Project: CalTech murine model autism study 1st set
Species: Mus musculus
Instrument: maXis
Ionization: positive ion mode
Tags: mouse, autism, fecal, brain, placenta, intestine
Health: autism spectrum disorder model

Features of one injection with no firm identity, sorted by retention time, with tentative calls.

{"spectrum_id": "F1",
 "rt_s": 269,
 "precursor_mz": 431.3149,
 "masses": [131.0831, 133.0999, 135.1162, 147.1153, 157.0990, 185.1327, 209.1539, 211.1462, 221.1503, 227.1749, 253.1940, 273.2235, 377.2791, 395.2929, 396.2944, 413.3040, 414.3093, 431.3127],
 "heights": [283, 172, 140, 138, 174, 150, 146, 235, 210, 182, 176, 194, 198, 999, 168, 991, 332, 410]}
The ion is C27H43O4+.

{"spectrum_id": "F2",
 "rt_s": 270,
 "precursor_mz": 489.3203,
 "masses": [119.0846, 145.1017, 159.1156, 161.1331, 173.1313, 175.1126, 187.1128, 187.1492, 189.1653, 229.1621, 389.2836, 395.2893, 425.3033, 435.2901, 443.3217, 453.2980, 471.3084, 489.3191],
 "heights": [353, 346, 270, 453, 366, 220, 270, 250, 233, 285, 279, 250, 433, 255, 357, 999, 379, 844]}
The ion is C29H45O6+. This scan alone may not settle the call.

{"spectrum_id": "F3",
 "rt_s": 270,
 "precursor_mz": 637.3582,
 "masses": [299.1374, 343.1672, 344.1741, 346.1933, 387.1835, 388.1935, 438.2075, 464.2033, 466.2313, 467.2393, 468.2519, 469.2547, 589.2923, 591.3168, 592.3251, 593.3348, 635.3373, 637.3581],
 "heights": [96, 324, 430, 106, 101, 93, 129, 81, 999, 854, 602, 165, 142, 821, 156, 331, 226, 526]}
Ion formula probably C35H49N4O7+.
Fragment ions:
- 637.3581 = precursor
- 466.2313 = C26H32N3O5+ loss of C9H17NO2
- 438.2075 = C20H30N4O7+•
- 344.1741 = C22H22N3O+
- 343.1672 = C24H23O2+
- 299.1374 = C17H19N2O3+

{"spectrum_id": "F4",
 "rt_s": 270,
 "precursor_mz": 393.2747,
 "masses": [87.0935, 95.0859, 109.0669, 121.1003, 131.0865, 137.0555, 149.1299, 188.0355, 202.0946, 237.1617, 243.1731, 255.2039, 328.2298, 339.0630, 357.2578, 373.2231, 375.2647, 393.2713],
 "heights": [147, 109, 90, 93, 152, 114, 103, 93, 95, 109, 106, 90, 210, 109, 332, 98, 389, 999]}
Low-mass fragments fit 121.1003 C9H13+.

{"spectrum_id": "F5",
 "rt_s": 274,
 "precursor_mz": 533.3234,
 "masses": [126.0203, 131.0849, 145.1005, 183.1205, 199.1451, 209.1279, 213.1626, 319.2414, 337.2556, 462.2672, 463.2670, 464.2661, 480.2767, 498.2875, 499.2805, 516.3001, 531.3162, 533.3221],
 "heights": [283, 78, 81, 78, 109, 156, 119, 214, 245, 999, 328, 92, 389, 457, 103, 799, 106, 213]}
The ion is C26H49N2O7S+.

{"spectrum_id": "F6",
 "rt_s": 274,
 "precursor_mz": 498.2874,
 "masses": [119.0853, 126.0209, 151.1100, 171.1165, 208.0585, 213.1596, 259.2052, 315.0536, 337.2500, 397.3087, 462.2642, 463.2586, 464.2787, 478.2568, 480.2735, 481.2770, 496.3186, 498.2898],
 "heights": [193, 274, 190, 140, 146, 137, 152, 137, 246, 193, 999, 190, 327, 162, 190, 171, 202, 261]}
The ion is C26H44NO6S+. Possibly formed in the source.

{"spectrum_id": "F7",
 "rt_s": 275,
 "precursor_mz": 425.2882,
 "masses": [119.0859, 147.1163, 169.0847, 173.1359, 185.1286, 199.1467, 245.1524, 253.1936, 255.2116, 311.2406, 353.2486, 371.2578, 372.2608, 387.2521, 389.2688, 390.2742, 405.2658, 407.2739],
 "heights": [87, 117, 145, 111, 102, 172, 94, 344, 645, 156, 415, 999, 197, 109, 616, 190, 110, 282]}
Ion formula probably C24H41O6+. Another ion of the same compound would help confirm this.

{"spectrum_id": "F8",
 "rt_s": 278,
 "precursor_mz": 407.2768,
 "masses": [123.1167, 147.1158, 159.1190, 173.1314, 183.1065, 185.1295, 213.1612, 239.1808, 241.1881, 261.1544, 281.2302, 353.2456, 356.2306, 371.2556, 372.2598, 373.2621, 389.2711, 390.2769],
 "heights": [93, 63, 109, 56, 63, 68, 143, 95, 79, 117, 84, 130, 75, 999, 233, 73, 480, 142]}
The ion is C24H39O5+. This scan alone may not settle the call.
